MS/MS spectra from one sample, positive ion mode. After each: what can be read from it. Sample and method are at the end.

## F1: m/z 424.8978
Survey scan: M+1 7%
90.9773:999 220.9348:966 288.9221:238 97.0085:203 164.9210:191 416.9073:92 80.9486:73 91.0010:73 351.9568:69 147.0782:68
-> Reads as inorganic or metal-containing ion. RT 2036 s. CE 27.5.

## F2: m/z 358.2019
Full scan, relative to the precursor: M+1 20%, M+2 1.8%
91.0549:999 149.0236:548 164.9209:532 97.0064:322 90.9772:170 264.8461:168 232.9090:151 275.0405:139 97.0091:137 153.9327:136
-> Ion formula probably C21H28NO4+. Some main peaks are unassigned, so the spectrum may be mixed. RT 2037 s. CE 27.5.

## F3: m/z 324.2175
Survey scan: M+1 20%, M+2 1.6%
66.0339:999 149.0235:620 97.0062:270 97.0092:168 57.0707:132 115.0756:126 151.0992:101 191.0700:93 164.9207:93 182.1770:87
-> Composition C18H30NO4+; not identified further. A better scan would help confirm this. RT 2038 s. CE 27.5.

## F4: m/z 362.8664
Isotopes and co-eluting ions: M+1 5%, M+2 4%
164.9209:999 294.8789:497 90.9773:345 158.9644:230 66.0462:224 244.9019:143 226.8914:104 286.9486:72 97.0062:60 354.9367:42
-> Reads as inorganic or metal-containing ion. RT 2038 s. CE 27.5.

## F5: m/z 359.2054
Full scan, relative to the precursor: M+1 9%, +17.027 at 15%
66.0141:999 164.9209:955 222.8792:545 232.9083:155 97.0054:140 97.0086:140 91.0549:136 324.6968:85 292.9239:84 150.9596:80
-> Ion formula probably C21H28NO4+. The selected precursor is its M+1 isotope peak. RT 2038 s. CE 27.5.

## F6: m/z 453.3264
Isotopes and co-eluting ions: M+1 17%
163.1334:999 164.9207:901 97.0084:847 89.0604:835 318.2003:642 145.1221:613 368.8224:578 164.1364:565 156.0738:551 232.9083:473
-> Composition C22H46NO8+; not identified further. The selected precursor is its M+1 isotope peak. RT 2038 s. CE 27.5.

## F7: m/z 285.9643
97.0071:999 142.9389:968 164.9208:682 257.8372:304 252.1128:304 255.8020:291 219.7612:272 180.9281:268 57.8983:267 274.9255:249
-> Reads as inorganic or metal-containing ion. The spectrum may be mixed. RT 2039 s. CE 27.5.

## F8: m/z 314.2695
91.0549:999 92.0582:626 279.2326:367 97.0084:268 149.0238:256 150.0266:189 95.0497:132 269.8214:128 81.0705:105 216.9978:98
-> Neutral losses: H2O + NH3 to 279.2326. A weak lead: FA 18:2;O, C18H32O3, [M+NH4]+. The spectrum may be mixed. RT 2040 s. CE 27.5.

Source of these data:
Species: Homo sapiens
Instrument: Thermo Q Exactive Orbitrap
Study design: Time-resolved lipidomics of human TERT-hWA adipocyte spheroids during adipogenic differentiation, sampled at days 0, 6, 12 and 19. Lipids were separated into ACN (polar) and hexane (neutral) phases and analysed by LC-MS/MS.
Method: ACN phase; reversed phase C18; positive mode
Time: day 0
Strain: TERT-hWA
Material: Adipocyte spheroids
Extract: ACN phase
Treatment: adipogenic differentiation cocktail
Data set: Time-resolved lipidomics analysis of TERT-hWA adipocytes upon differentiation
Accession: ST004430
